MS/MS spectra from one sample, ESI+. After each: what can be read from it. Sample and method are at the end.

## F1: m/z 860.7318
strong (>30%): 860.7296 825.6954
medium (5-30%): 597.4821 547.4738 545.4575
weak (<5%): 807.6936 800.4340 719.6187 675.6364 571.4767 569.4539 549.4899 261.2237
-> C53H98NO7+; most likely C53H94O7 as [M+NH4]+. No structure assigned. Likely class: Glycerolipids. RT = 8.8 min.
Peak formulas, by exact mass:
- 545.4575 = C35H61O4+
- 547.4738 = C35H63O4+
- 549.4899 = C35H65O4+
- 571.4767 = C37H63O4+
- 807.6936 = C53H91O5+
- 825.6954 = C53H93O6+
- 860.7296 = precursor

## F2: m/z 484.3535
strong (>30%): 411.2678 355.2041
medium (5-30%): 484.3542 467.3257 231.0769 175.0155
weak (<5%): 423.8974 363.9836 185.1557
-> Tentative formulas, best first: C29H46N3O3+ (score 0.54, explains 72%). If C29H46N3O3+: peaks explained: 467.3257 C29H43N2O3+, 411.2678 C25H35N2O3+, 355.2041 C21H27N2O3+, 231.0769 C12H11N2O3+. RT = 8.8 min

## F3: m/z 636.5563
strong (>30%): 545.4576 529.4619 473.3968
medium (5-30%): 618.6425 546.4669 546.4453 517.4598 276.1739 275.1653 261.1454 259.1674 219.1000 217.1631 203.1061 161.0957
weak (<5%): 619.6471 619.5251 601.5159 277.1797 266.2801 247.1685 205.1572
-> Best ion formula, uncertain: C39H74NO5+. Much of the strong signal is not assigned to this ion. RT = 9.0 min

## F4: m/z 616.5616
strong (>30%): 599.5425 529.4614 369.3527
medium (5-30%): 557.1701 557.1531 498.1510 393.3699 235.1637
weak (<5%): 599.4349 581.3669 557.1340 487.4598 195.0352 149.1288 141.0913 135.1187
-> Tentative formulas, best first: C40H74NO3+ (score 0.12, explains 45%). RT = 8.9 min

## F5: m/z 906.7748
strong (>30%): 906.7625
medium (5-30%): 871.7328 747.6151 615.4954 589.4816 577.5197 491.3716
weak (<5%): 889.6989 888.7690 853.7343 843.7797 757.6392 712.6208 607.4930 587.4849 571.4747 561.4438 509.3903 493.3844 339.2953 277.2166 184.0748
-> Composition C55H104NO8+; not identified further. Likely class: Glycerolipids. RT = 8.8 min.
Peak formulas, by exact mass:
- 277.2166 = C18H29O2+
- 577.5197 = C37H69O4+
- 589.4816 = C37H65O5+
- 607.4930 = C37H67O6+
- 747.6151 = C46H83O7+
- 853.7343 = C55H97O6+

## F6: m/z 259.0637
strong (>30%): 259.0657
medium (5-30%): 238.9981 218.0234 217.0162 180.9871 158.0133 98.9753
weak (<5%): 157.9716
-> Reads as iron adduct ion (FeC13H17NO+). RT = 8.9 min

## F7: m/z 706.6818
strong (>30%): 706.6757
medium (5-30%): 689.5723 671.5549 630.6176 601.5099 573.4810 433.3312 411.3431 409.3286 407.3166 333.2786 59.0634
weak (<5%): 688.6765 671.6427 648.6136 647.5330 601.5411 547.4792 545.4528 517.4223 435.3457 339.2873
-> Losses from the precursor: H2O to 688.6765. RT = 8.7 min

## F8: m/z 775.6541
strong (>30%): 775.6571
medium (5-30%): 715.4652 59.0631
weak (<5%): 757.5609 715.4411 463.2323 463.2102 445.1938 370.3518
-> Composition C47H87N2O6+; not identified further. Another ion of the same compound would help confirm this. RT = 9.1 min

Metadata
This injection: run type: pooled QC; method: positive ion mode
Dataset: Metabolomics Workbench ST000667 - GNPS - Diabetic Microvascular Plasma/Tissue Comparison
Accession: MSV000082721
